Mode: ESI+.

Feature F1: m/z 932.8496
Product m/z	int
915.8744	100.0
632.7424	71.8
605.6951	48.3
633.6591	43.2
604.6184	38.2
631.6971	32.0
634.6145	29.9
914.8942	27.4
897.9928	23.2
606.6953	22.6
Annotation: Tentative composition C59H112NO6+. What was isolated is the M+2 isotope of that ion. It comes off at 4249 s.

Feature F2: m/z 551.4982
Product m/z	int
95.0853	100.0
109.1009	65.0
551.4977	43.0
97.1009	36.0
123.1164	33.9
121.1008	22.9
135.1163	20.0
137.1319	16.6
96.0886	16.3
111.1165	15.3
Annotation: Low-mass fragments fit 137.1319 C10H17+, 135.1163 C10H15+, 123.1164 C9H15+, 121.1008 C9H13+, 111.1165 C8H15+, 109.1009 C8H13+, 97.1009 C7H13+, 95.0853 C7H11+. Candidate ion formulas, none certain: C35H67O4+ (score 0.21, explains 78%). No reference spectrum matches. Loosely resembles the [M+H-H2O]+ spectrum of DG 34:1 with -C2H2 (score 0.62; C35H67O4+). It comes off at 4183 s.

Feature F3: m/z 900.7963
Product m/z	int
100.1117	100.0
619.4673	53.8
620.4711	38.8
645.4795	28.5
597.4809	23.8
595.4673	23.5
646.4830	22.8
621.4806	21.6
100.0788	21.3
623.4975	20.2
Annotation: Tentative composition C57H106NO6+. It comes off at 4069 s.

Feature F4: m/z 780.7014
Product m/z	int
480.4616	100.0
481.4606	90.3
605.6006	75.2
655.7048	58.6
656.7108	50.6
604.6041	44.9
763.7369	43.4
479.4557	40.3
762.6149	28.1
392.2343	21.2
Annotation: Ion formula C48H94NO6+; adduct and structure open. A better scan would help confirm this. It comes off at 4027 s.

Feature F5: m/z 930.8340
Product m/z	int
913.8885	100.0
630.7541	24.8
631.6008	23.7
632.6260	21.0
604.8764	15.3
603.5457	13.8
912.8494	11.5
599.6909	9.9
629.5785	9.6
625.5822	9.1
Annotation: Tentative composition C59H110NO6+. What was isolated is the M+2 isotope of that ion. It comes off at 4207 s.

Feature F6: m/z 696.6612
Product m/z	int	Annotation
678.6255	100.0	C47H82O2+•
679.4698	39.1
640.6968	13.9
636.5681	12.6
615.6331	12.1
651.5511	9.9
638.5407	9.8
633.6382	8.7
660.5690	7.6
661.7224	6.6
Annotation: Tentative composition C47H86NO2+. Estimated probability 0.77. It comes off at 4368 s.
Chance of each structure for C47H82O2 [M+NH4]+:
CCCCCCCCCCCCCCCCCCC(=O)OC1CCC2(C)C(=CCC3C2CCC2(C)C(C(C)C=CC(C)C(C)C)CCC32)C1: 19%
C=C(CCC(C)C1CCC2C3CC=C4CC(OC(=O)CCCCCCCCCCCCCCCCCC)CCC4(C)C3CCC12C)C(C)C: 7%
Sitostanyl-18:2, CCCCCC=CCC=CCCCCCCCC(=O)OC1CCC2(C)C(CCC3C2CCC2(C)C(C(C)CCC(CC)C(C)C)CCC32)C1: 6%
CCCCCCCCCC=CCCCCCCCC(=O)OC1CCC2(C)C(=CCC3C2CCC2(C)C(C(C)CCC(C)C(C)C)CCC32)C1: 4%
Stigmasterol 3-stearate, CCCCCCCCCCCCCCCCCC(=O)OC1CCC2(C)C(=CCC3C2CCC2(C)C(C(C)C=CC(CC)C(C)C)CCC32)C1: 3%
not listed: 61%

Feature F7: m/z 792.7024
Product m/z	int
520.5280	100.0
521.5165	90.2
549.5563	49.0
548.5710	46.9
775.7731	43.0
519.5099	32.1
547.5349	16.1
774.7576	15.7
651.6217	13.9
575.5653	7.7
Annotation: Tentative composition C49H94NO6+. It comes off at 3987 s.

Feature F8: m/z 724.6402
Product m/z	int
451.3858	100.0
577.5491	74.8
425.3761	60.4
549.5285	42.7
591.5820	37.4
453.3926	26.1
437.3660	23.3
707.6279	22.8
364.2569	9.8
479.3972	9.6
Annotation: Ion formula C44H86NO6+; adduct and structure open. A better scan would help confirm this. It comes off at 3946 s.

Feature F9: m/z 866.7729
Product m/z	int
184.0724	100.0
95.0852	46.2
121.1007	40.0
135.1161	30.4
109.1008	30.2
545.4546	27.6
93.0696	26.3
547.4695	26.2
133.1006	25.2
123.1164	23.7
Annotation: Low-mass fragments fit 135.1161 C10H15+, 133.1006 C10H13+, 123.1164 C9H15+, 121.1007 C9H13+, 109.1008 C8H13+, 95.0852 C7H11+, 93.0696 C7H9+. No confident formula. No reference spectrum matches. It comes off at 4005 s.

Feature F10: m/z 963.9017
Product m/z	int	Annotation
664.6672	100.0
663.6953	95.8
946.9529	84.1
662.7054	67.8
690.7266	48.1
689.7239	46.8	C46H93N2O+
579.5524	37.6
605.6112	37.3
606.6312	35.4
578.5500	34.1	C37H72NO3+
Annotation: Tentative composition C60H119N2O6+. This ion alone may not settle the call. Estimated probability 0.62. It comes off at 4373 s.

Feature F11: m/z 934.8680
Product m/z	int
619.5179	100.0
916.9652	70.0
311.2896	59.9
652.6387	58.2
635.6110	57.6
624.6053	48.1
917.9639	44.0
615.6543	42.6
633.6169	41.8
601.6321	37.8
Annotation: Tentative composition C59H114NO6+. What was isolated is the M+2 isotope of that ion. It comes off at 4240 s.

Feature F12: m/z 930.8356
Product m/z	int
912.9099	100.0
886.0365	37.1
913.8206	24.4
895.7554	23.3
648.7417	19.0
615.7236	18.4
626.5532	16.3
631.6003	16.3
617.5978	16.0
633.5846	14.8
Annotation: Tentative composition C59H110NO6+. What was isolated is the M+2 isotope of that ion. It comes off at 4147 s.

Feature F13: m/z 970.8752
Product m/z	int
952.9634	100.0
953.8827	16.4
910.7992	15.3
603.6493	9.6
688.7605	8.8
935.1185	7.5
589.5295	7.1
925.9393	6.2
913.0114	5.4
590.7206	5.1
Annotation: Tentative composition C62H116NO6+. It comes off at 4221 s.

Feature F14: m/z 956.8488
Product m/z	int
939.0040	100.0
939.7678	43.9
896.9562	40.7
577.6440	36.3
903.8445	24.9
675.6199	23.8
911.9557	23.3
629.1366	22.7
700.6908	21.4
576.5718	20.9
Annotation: Tentative composition C61H112NO6+. What was isolated is the M+2 isotope of that ion. It comes off at 4149 s.

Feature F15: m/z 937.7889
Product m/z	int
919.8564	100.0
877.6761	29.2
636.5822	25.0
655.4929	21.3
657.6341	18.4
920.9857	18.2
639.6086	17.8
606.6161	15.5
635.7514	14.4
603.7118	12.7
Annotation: Tentative composition C59H105N2O6+. This ion alone may not settle the call. It comes off at 4099 s.

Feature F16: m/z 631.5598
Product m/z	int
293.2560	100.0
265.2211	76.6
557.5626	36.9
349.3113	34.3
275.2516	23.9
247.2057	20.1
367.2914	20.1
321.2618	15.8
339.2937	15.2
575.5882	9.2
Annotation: Ion formula C41H75O4+; adduct and structure open. A better scan would help confirm this. It comes off at 4291 s.

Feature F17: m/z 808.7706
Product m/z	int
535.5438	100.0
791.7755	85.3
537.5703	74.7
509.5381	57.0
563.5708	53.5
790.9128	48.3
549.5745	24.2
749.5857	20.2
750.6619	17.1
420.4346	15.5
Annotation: Tentative composition C51H102NO5+. It comes off at 4273 s.

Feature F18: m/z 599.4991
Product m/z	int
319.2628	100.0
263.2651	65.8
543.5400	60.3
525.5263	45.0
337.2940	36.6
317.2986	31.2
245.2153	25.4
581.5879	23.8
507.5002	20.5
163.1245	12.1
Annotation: Tentative composition C39H67O4+. Much of the strong signal is not assigned to this ion. It comes off at 4149 s.

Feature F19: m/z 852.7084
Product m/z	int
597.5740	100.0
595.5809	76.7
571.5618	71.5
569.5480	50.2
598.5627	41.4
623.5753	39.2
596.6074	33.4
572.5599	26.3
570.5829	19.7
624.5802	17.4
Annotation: Tentative composition C53H96NaO6+. What was isolated is the M+1 isotope of that ion. Estimated probability 0.65. It comes off at 4141 s.

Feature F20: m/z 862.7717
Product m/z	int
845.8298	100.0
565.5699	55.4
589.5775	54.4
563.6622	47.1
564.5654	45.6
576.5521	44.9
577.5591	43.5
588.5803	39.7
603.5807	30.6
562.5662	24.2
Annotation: Tentative composition C54H102NO6+. What was isolated is the M+2 isotope of that ion. It comes off at 4180 s.

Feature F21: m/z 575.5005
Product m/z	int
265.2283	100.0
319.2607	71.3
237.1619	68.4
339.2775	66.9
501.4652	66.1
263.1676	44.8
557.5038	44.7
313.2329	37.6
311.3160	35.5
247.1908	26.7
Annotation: Tentative composition C37H67O4+. It comes off at 3943 s.

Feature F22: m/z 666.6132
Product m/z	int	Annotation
311.2930	100.0	C20H39O2+
100.1116	30.8
497.2664	16.5
498.2745	13.6
440.1939	8.1
384.1476	7.7
168.8494	6.3
542.8689	6.2
430.4178	5.7
398.3518	5.4
Annotation: Tentative composition C45H80NO2+. This ion alone may not settle the call. Estimated probability 0.63. It comes off at 4304 s.

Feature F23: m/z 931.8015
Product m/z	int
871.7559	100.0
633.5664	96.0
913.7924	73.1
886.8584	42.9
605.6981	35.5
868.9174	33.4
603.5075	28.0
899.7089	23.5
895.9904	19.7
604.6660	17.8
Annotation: Tentative composition C57H107N2O7+. This ion alone may not settle the call. It comes off at 3980 s.

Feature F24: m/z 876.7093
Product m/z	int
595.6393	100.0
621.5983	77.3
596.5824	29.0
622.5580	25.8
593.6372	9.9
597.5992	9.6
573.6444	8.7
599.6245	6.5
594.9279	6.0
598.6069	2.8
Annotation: Tentative composition C55H96NaO6+. It comes off at 4093 s.

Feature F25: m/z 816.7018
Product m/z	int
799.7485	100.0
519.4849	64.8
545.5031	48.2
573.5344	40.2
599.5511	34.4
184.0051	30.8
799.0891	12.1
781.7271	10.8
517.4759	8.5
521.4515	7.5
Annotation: Tentative composition C51H94NO6+. It comes off at 4012 s.

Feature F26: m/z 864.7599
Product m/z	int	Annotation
591.4955	100.0	C37H67O5+
577.5162	58.2	C37H69O4+
565.4797	48.5	C35H65O5+
549.4848	29.0	C35H65O4+
95.0853	26.8	C7H11+
109.1008	21.9	C8H13+
593.5116	15.1	C37H69O5+
97.1009	12.0	C7H13+
121.1008	12.0	C9H13+
519.4382	11.6	C33H59O4+
Annotation: Tentative composition C53H102NO7+. It comes off at 3966 s.

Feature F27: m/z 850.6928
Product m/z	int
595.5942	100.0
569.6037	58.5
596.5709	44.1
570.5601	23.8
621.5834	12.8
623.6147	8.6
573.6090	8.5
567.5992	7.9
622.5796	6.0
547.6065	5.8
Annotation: Tentative composition C53H94NaO6+. What was isolated is the M+1 isotope of that ion. It comes off at 4080 s.

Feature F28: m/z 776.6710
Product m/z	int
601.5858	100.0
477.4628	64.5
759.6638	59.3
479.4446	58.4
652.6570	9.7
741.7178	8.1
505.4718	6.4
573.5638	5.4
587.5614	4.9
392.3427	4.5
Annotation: Ion formula C48H90NO6+; adduct and structure open. A better scan would help confirm this. It comes off at 3961 s.

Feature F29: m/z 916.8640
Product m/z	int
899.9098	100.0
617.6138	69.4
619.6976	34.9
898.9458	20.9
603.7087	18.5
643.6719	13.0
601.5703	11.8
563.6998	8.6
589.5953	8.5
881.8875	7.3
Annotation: Tentative composition C59H114NO5+. It comes off at 4363 s.

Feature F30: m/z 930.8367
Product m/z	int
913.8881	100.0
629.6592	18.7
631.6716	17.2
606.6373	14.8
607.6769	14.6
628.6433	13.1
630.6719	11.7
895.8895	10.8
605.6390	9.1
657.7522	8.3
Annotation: Tentative composition C59H110NO6+. What was isolated is the M+2 isotope of that ion. It comes off at 4269 s.

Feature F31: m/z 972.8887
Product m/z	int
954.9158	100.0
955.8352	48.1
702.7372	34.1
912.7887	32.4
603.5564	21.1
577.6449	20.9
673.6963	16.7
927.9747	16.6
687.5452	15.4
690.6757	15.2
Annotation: Tentative composition C62H118NO6+. It comes off at 4267 s.

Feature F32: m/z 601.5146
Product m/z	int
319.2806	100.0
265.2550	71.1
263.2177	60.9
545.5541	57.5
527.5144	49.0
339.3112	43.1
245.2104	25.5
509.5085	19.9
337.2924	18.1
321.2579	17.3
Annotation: Tentative composition C39H69O4+. A better scan would help confirm this. Much of the strong signal is not assigned to this ion. It comes off at 4139 s.

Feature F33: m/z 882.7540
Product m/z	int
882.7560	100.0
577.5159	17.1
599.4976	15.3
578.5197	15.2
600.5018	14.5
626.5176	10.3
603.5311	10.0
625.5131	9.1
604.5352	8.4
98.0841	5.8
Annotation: Tentative composition C55H102NaO6+. It comes off at 4241 s.

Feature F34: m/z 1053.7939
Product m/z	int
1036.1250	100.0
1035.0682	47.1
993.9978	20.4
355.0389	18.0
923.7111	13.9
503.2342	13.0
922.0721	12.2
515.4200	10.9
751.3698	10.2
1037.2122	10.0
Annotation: Tentative composition C63H110N2O8P+. It comes off at 4239 s.

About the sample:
Organism or sample type: Mus musculus
MS platform: LTQ Orbitrap Velos Pro
Method: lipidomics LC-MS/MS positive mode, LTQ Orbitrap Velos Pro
Material: lung
Time: 2 days
Dataset: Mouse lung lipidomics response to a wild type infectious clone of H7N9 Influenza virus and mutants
